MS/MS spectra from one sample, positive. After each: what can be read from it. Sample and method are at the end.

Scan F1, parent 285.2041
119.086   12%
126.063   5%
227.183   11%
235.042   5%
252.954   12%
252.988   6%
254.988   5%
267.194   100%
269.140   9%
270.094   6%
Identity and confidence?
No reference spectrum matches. Candidate ion formulas, none certain: C16H29O4+ (score 0.50, explains 20%). Precursor loses H2O to 267.194. RT = 899 s

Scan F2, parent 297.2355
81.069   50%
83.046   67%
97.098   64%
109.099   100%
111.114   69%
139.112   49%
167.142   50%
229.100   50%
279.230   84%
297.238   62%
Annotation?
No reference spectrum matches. No confident formula. RT = 898 s

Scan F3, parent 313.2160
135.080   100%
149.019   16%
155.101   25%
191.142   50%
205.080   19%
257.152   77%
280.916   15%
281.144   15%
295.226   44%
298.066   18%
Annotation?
Best ion formula, uncertain: C21H29O2+. Confidence 0.82. RT = 901 s.
Peak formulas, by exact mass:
135.080 = C9H11O+ (C12H18O lost)
191.142 = C13H19O+ (C8H10O lost)
257.152 = C17H21O2+ (C4H8 lost)

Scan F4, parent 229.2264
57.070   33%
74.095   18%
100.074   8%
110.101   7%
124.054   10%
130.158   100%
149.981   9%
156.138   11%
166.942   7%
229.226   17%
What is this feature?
C13H29N2O+; most likely C13H28N2O as [M+H]+. No structure assigned. This scan alone may not settle the call. Confidence 0.74. RT = 899 s.
Peak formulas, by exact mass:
57.070 = C4H9+ (C9H20N2O lost)
74.095 = C4H12N+ (C9H17NO lost)
130.158 = C8H20N+ (C5H9NO lost)
156.138 = C9H18NO+ (C4H11N lost)
229.226 = C13H29N2O+ precursor

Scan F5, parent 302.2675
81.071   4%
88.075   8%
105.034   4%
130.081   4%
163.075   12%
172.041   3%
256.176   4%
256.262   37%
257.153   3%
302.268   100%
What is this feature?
C17H36NO3+; most likely C17H35NO3 as [M+H]+. No structure assigned. Class: Carboxylic acids and derivatives. Confidence 0.81. RT = 902 s.
Peak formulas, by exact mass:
88.075 = C4H10NO+
256.262 = C16H34NO+ (CH2O2 lost)
302.268 = C17H36NO3+ precursor

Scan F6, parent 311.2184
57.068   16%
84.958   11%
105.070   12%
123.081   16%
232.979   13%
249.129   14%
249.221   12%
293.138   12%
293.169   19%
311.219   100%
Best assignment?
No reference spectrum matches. No confident formula. RT = 898 s

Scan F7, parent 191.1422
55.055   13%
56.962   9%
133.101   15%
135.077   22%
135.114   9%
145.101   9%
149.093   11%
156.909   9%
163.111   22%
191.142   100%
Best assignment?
Best ion formula, uncertain: C13H19O+. RT = 903 s

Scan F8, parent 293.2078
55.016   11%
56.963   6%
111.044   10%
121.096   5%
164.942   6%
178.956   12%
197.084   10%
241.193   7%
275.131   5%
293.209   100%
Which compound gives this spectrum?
Best ion formula, uncertain: C16H30NaO3+. This ion alone may not settle the call. RT = 897 s

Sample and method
Species: Mus musculus
MS platform: 6545 Q-TOF LC/MS
This injection: health: healthy; extract: chloroform-methanol-water (1:3:1); material: bronchoalveolar lavage fluid; treatment: untreated; latitude and longitude as deposited: 40.00 N, 83.02 W
Study: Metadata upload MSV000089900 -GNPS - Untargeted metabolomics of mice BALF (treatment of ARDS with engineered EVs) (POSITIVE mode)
